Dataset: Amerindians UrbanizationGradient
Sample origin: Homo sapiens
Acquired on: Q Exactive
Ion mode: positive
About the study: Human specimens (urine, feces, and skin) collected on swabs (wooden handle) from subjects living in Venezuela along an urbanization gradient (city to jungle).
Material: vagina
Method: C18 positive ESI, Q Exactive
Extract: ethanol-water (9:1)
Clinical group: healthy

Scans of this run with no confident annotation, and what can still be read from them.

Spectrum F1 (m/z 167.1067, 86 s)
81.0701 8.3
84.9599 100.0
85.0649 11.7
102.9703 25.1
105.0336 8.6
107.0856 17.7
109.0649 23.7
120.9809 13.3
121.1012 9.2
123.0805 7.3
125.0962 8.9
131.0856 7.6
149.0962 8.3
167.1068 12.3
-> C10H15O2+; most likely C10H14O2 as [M+H]+. No structure assigned. Some main peaks are unassigned, so the spectrum may be mixed.

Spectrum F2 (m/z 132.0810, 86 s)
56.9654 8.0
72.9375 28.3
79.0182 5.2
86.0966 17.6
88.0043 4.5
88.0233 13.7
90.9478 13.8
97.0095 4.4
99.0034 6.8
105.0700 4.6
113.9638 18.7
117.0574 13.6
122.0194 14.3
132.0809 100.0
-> Tentative composition C9H10N+.

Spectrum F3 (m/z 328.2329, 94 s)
70.0655 17.8
72.0812 7.1
84.0811 5.5
86.0966 18.6
89.0599 98.1 "C4H9O2+"
116.0709 12.4
133.0860 71.9
144.0810 70.9
161.1076 12.2
177.1125 25.0 "C8H17O4+"
185.1652 7.4
239.1491 5.5 "C10H23O6+"
283.1750 100.0 "C12H27O7+"
328.2317 5.5 "C14H34NO7+ (precursor)"
-> Tentative composition C14H34NO7+. Confidence 0.66.

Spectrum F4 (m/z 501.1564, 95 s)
70.0654 1.2
72.0811 1.2
84.0809 1.2
137.0599 88.1 "C8H9O2+"
138.0629 11.8
140.0682 2.4
169.0478 1.1
285.1121 1.0
317.0851 3.1
369.1166 2.5
501.1582 100.0 "C20H30NaO13+ (precursor)"
-> [M+Na]+ of C20H30O13; a weak lead is Kelampayoside A, COc1cc(OC2OC(COC3OCC(O)(CO)C3O)C(O)C(O)C2O)cc(OC)c1OC or something close to it. Confidence 0.61.
Chance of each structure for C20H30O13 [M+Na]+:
Kelampayoside A, COc1cc(OC2OC(COC3OCC(O)(CO)C3O)C(O)C(O)C2O)cc(OC)c1OC (0.10)
COc1cc(OC2OC(COC3OCC(O)C(O)C3O)C(O)C(O)C2O)cc(OC)c1OC (0.05)
other (0.85)

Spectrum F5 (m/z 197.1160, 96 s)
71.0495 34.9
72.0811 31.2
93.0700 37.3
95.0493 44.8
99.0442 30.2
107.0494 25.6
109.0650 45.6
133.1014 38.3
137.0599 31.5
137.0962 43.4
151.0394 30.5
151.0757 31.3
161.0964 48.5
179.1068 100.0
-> Precursor loses H2O to 179.1068, C2H4O2 to 137.0962. Low-mass fragments fit 137.0962 C9H13O+, 109.0650 C7H9O+, 107.0494 C7H7O+, 99.0442 C5H7O2+, 95.0493 C6H7O+, 93.0700 C7H9+, 72.0811 C4H10N+, 71.0495 C4H7O+.

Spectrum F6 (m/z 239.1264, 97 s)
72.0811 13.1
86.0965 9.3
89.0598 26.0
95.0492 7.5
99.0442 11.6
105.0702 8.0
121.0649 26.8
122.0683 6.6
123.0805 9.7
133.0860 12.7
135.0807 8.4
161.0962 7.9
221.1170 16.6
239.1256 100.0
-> Precursor loses H2O to 221.1170. Low-mass fragments fit 135.0807 C9H11O+, 121.0649 C8H9O+, 105.0702 C8H9+, 99.0442 C5H7O2+, 95.0492 C6H7O+, 89.0598 C4H9O2+, 86.0965 C5H12N+, 72.0811 C4H10N+.

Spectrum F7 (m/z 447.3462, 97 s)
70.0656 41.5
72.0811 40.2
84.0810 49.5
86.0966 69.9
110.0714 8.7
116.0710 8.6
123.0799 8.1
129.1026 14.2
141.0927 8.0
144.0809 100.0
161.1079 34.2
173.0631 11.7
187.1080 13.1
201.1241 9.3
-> Low-mass fragments fit 161.1079 C10H13N2+, 144.0809 C10H10N+, 129.1026 C6H13N2O+, 116.0710 C5H10NO2+, 110.0714 C5H8N3+, 86.0966 C5H12N+, 84.0810 C5H10N+, 72.0811 C4H10N+, 70.0656 C4H8N+.

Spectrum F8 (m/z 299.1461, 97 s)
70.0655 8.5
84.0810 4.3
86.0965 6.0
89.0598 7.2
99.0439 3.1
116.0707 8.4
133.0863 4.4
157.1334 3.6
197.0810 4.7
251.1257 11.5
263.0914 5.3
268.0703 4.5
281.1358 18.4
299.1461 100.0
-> Precursor loses H2O to 281.1358. Low-mass fragments fit 116.0707 C5H10NO2+, 89.0598 C4H9O2+, 86.0965 C5H12N+, 84.0810 C5H10N+, 70.0655 C4H8N+.

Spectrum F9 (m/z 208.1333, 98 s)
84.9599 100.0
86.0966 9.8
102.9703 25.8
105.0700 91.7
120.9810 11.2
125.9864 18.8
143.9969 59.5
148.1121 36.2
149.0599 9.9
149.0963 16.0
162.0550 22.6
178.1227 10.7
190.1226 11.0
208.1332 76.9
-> Tentative composition C12H18NO2+.

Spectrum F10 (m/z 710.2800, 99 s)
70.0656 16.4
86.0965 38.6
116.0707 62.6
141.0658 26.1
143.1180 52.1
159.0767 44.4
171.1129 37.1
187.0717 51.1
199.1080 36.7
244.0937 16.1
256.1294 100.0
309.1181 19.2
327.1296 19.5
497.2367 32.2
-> Low-mass fragments fit 159.0767 C6H11N2O3+, 143.1180 C7H15N2O+, 141.0658 C6H9N2O2+, 116.0707 C5H10NO2+, 86.0965 C5H12N+, 70.0656 C4H8N+.

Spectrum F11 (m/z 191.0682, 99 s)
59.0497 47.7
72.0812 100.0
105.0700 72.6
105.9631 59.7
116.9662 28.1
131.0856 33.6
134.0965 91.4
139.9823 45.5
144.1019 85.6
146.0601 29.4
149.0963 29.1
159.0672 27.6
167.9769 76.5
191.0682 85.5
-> Tentative composition C9H12NaO3+. This scan alone may not settle the call. Some main peaks are unassigned, so the spectrum may be mixed.

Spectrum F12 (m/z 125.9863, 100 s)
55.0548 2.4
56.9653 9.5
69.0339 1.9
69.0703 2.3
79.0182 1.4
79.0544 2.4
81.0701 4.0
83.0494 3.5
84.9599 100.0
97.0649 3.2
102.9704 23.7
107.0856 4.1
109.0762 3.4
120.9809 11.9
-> Reads as calcium adduct ion (CaC3H4NO2+). Confidence 0.65.

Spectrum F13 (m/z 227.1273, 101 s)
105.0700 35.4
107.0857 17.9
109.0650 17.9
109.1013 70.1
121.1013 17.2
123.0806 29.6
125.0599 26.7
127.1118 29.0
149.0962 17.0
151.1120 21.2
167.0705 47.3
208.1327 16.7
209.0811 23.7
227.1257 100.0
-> Low-mass fragments fit 151.1120 C10H15O+, 149.0962 C10H13O+, 127.1118 C8H15O+, 125.0599 C7H9O2+, 109.1013 C8H13+, 109.0650 C7H9O+, 107.0857 C8H11+, 105.0700 C8H9+.

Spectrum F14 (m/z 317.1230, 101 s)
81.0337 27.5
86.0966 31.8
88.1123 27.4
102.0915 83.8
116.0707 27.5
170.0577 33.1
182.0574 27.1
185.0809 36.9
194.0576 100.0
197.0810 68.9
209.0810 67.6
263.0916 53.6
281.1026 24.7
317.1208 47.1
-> Precursor loses 2 H2O to 281.1026, 3 H2O to 263.0916, C5H8O4 to 185.0809. Low-mass fragments fit 116.0707 C5H10NO2+, 102.0915 C5H12NO+, 88.1123 C5H14N+, 86.0966 C5H12N+, 81.0337 C5H5O+.

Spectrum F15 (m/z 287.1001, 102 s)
70.0656 8.1 "C4H8N+"
72.0812 11.8 "C4H10N+"
84.0810 7.3 "C5H10N+"
86.0966 20.1 "C5H12N+"
116.0707 35.5 "C5H10NO2+"
123.0531 13.5 "C4H8N2NaO+"
125.0597 6.4 "C7H9O2+"
129.1026 6.4 "C6H13N2O+"
143.1179 19.3
152.0322 6.9 "C5H7NNaO3+"
169.0583 6.4 "C5H10N2NaO3+"
185.0809 14.1 "C9H13O4+"
270.0736 22.4 "C13H13NNaO4+"
287.1004 100.0 "C13H16N2NaO4+ (precursor)"
-> Tentatively Phenylacetylglutamine, NC(=O)CCC(NC(=O)Cc1ccccc1)C(=O)O (C13H16N2O4, [M+Na]+). Confidence 0.53.
Chance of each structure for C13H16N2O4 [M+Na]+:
Phenylacetylglutamine, NC(=O)CCC(NC(=O)Cc1ccccc1)C(=O)O (0.53)
other (0.47)

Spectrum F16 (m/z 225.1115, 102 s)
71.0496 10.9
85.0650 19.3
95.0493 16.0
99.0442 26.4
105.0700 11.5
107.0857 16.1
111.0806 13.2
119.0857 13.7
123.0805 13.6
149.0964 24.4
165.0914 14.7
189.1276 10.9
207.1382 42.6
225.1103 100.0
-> Precursor loses C2H4O2 to 165.0914. Low-mass fragments fit 149.0964 C10H13O+, 119.0857 C9H11+, 111.0806 C7H11O+, 107.0857 C8H11+, 105.0700 C8H9+, 99.0442 C5H7O2+, 95.0493 C6H7O+, 85.0650 C5H9O+, 71.0496 C4H7O+.

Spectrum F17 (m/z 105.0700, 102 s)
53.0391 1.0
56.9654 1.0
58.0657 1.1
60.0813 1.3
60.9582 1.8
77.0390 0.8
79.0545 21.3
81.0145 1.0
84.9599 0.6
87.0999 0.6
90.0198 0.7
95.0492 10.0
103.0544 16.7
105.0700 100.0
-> Composition C8H9+; not identified further. Possibly formed in the source.

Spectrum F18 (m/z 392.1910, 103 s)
57.0705 6.6 "C4H9+"
70.0655 8.3
71.0859 7.3 "C5H11+"
86.0966 11.3
107.0493 11.5 "C7H7O+"
120.0810 9.2
129.1024 8.6
135.0806 6.7 "C9H11O+"
149.0235 52.7 "C8H5O3+"
163.0756 39.5 "C10H11O2+"
167.0705 69.6 "C9H11O3+"
185.0809 10.4 "C9H13O4+"
195.1017 36.0 "C11H15O3+"
213.1124 100.0 "C11H17O4+"
-> [M+NH4]+ of C17H26O9; a weak lead is Dihydrosyringin, COc1cc(CCCO)cc(OC)c1OC1OC(CO)C(O)C(O)C1O or something close to it. Likely class: Organooxygen compounds. Confidence 0.60.
Chance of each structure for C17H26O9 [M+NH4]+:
Dihydrosyringin, COc1cc(CCCO)cc(OC)c1OC1OC(CO)C(O)C(O)C1O (0.60)
other (0.40)

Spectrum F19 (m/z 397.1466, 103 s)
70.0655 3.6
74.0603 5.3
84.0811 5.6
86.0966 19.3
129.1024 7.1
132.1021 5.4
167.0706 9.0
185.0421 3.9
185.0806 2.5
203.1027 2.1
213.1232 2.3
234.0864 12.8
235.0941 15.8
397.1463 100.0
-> Precursor loses C6H10O5 to 235.0941. Low-mass fragments fit 132.1021 C6H14NO2+, 129.1024 C6H13N2O+, 86.0966 C5H12N+, 84.0811 C5H10N+, 74.0603 C3H8NO+, 70.0655 C4H8N+. Ranked ion formulas (unconfirmed): C15H21N6O7+ 0.31.

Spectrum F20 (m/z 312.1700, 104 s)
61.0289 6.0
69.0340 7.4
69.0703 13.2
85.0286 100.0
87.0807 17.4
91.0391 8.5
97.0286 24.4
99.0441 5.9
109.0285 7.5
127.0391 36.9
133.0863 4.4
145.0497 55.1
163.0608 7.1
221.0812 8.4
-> Low-mass fragments fit 109.0285 C6H5O2+, 99.0441 C5H7O2+, 97.0286 C5H5O2+, 91.0391 C3H7O3+, 87.0807 C5H11O+, 85.0286 C4H5O2+, 69.0703 C5H9+, 69.0340 C4H5O+, 61.0289 C2H5O2+.

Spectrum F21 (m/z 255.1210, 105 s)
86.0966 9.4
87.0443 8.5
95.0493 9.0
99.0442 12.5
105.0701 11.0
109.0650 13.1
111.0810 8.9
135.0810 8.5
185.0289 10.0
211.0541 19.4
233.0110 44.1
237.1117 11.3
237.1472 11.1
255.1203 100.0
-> Precursor loses H2O to 237.1117. Low-mass fragments fit 111.0810 C7H11O+, 109.0650 C7H9O+, 105.0701 C8H9+, 99.0442 C5H7O2+, 95.0493 C6H7O+, 87.0443 C4H7O2+, 86.0966 C5H12N+.

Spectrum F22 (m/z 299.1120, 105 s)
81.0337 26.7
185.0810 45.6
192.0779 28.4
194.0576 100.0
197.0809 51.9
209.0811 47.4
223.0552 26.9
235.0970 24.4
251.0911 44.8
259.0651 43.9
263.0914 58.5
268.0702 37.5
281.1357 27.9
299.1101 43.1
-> Precursor loses CH5N to 268.0702, 2 H2O to 263.0914, CH2O2 + H2O to 235.0970. Low-mass fragments fit 81.0337 C5H5O+.

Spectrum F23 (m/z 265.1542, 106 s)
55.0548 4.8 "C4H7+"
72.0811 100.0 "C4H10N+"
73.0844 1.5
84.0446 5.9 "C4H6NO+"
91.0543 4.6 "C7H7+"
116.0707 1.8
120.0808 11.6 "C8H10N+"
121.0841 1.9
129.0659 4.0 "C5H9N2O2+"
130.0500 31.5 "C5H8NO3+"
136.0757 5.4 "C8H10NO+"
147.0764 4.0 "C5H11N2O3+"
166.0864 15.5 "C9H12NO2+"
265.1532 3.4 "C14H21N2O3+ (precursor)"
-> [M+H]+ of C14H20N2O3; probably Valylphenylalanine, CC(C)C(N)C(=O)NC(Cc1ccccc1)C(=O)O or a near isomer. Likely class: Carboxylic acids and derivatives. Confidence 0.72.
Chance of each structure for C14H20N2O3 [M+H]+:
Valylphenylalanine, CC(C)C(N)C(=O)NC(Cc1ccccc1)C(=O)O (0.72)
other (0.28)

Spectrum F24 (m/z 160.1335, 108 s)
56.9654 7.9
69.0703 7.0 "C5H9+"
72.9375 4.9
79.0182 11.7
86.0966 100.0 "C5H12N+"
88.0233 8.6
97.0650 5.8 "C6H9O+"
113.9639 23.6
114.1279 55.0 "C7H16N+"
128.0307 5.4
131.9744 13.0
137.0361 9.2
144.0810 41.1
160.1331 5.2 "C8H18NO2+ (precursor)"
-> Composition C8H18NO2+; not identified further. Likely class: Carboxylic acids and derivatives. This scan alone may not settle the call. Confidence 0.98.

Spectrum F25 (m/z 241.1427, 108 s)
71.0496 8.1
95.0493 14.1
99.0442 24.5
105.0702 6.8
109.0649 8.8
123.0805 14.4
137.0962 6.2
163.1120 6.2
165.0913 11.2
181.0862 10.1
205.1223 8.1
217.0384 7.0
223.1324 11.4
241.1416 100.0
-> Precursor loses H2O to 223.1324, 2 H2O to 205.1223. Low-mass fragments fit 163.1120 C11H15O+, 137.0962 C9H13O+, 109.0649 C7H9O+, 105.0702 C8H9+, 99.0442 C5H7O2+, 95.0493 C6H7O+, 71.0496 C4H7O+.

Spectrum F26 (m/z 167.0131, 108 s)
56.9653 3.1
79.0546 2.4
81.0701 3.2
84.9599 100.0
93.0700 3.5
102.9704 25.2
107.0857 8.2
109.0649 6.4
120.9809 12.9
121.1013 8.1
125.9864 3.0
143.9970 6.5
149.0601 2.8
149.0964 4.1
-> Likely inorganic or metal-containing ion. Confidence 0.80.

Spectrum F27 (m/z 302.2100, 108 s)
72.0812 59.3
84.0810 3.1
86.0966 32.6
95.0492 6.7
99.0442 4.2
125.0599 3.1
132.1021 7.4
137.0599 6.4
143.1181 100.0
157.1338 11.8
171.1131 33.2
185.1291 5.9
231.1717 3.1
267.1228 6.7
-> Low-mass fragments fit 132.1021 C6H14NO2+, 95.0492 C6H7O+, 86.0966 C5H12N+, 72.0812 C4H10N+.

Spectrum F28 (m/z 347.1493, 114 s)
72.0811 9.9
86.0966 5.9
183.0806 3.4
187.1079 6.6
211.0756 100.0 "C14H11O2+"
212.0785 4.8
225.0913 13.3 "C15H13O2+"
251.1068 11.7 "C17H15O2+"
253.0860 17.7 "C16H13O3+"
257.0962 6.8 "C19H13O+"
269.1171 4.8 "C17H17O3+"
275.1065 13.7 "C19H15O2+"
293.1169 5.4 "C19H17O3+"
311.1272 6.1 "C19H19O4+"
-> [M+H]+ of C19H22O6; a weak lead is Oc1ccc2cc1-c1cc(ccc1O)CC(O)C(O)CC(O)C(O)C2 or something close to it. Confidence 0.50.
Chance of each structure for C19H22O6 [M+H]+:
Oc1ccc2cc1-c1cc(ccc1O)CC(O)C(O)CC(O)C(O)C2 (0.35)
Oc1ccc2cc1-c1cc(ccc1O)CC(O)C(O)C(O)CC(O)C2 (0.11)
other (0.54)

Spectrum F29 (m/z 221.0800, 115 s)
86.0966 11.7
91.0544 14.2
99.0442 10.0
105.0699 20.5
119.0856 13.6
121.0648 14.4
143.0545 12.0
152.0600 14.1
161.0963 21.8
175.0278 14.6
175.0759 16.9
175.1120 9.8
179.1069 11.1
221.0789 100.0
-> Precursor loses CH2O2 to 175.0759. Low-mass fragments fit 119.0856 C9H11+, 105.0699 C8H9+, 99.0442 C5H7O2+, 91.0544 C7H7+, 86.0966 C5H12N+.
